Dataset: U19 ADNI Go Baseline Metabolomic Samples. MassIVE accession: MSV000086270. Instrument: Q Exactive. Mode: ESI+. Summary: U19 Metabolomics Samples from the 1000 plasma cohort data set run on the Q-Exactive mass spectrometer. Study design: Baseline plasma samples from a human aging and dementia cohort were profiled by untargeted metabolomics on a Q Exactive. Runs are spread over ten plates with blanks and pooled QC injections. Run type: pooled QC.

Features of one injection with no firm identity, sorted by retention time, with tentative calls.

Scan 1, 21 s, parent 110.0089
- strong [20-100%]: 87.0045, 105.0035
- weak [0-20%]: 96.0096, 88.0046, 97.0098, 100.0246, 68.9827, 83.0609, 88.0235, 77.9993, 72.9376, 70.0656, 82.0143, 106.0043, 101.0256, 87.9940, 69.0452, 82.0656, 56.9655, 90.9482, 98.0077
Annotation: Probably not a sample metabolite as such: magnesium adduct ion, MgC3H4NO2+.

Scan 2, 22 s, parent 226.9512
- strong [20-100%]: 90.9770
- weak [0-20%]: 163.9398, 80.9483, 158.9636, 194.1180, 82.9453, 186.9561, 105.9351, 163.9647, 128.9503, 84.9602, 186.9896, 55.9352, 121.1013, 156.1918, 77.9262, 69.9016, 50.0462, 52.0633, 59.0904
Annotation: Reads as inorganic or metal-containing ion.

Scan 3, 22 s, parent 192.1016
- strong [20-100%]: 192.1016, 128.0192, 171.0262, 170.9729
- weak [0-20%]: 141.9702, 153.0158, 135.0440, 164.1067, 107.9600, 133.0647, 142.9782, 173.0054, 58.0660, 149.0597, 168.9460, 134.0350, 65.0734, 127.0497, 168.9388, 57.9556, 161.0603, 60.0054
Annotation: Best ion formula, uncertain: C11H14NO2+. Some main peaks are unassigned, so the spectrum may be mixed.

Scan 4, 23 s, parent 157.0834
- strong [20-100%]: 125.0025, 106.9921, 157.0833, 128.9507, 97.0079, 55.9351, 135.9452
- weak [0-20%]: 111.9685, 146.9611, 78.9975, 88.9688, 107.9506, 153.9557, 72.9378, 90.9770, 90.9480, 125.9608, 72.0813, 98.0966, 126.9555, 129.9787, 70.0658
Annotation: Ion formula C6H14NaO3+; adduct and structure open. Another ion of the same compound would help confirm this. Some main peaks are unassigned, so the spectrum may be mixed.

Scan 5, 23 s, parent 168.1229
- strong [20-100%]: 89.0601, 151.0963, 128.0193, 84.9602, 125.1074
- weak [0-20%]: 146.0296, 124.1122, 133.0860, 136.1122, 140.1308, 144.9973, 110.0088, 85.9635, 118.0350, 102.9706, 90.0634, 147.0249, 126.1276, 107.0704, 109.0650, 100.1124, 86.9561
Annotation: Likely formula C6H14O4 ([M+NH4]+, ion C6H18NO4+). A better scan would help confirm this.
Ranked candidates for C6H14O4 [M+NH4]+: Triethylene glycol, OCCOCCOCCO 0.38 | none of these 0.62
Peak formulas, by exact mass: 89.0601 = C4H9O2+ loss of C2H9NO2 | 133.0860 = C6H13O3+ loss of H2O + NH3 | 151.0963 = C6H15O4+ loss of NH3

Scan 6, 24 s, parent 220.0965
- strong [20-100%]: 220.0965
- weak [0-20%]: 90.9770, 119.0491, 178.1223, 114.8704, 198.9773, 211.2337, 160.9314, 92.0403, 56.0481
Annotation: Best ion formula, uncertain: C12H14NO3+. A better scan would help confirm this.

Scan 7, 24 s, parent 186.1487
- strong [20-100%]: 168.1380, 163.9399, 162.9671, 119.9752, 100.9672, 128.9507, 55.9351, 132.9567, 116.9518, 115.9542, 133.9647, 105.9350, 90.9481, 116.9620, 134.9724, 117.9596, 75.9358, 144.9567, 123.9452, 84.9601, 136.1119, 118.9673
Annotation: Likely formula C10H19NO2 ([M+H]+, ion C10H20NO2+). Some main peaks are unassigned, so the spectrum may be mixed.

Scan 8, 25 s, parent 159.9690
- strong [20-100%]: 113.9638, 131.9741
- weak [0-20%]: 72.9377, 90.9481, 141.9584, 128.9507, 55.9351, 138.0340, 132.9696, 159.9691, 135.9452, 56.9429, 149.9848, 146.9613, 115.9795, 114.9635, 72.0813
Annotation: Reads as inorganic or metal-containing ion.

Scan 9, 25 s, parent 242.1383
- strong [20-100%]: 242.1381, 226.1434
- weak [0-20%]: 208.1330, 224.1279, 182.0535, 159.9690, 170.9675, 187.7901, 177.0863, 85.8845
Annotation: Best ion formula, uncertain: C12H20NO4+.

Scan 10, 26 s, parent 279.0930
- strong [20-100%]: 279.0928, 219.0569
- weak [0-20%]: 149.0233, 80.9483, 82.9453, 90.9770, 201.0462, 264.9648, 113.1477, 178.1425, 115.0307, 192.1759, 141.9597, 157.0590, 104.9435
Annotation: Best ion formula, uncertain: C18H16OP+. A better scan would help confirm this.

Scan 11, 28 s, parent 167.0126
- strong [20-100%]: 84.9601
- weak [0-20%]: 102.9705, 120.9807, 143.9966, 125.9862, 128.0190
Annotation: Reads as inorganic or metal-containing ion.

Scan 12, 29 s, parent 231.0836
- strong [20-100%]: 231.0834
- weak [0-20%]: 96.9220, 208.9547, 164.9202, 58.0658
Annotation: Best ion formula, uncertain: C8H16NaO6+. Another ion of the same compound would help confirm this.

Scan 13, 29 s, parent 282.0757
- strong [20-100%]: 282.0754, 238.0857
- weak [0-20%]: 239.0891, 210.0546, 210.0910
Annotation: Likely formula C16H11NO4 ([M+H]+, ion C16H12NO4+).
Peak formulas, by exact mass: 210.0546 = C13H8NO2+ loss of C3H4O2 | 210.0910 = C14H12NO+ loss of C2O3 | 238.0857 = C15H12NO2+ loss of CO2 | 282.0754 = precursor

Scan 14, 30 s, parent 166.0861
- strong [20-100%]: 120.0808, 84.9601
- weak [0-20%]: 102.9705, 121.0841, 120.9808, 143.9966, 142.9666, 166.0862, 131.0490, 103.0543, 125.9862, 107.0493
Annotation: Ion formula C9H12NO2+; adduct and structure open. A better scan would help confirm this. Some main peaks are unassigned, so the spectrum may be mixed.

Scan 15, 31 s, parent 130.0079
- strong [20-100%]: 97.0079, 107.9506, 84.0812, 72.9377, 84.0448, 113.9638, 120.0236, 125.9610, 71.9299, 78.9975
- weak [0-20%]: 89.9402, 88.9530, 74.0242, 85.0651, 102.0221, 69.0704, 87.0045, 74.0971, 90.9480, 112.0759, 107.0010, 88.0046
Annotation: Unassigned.
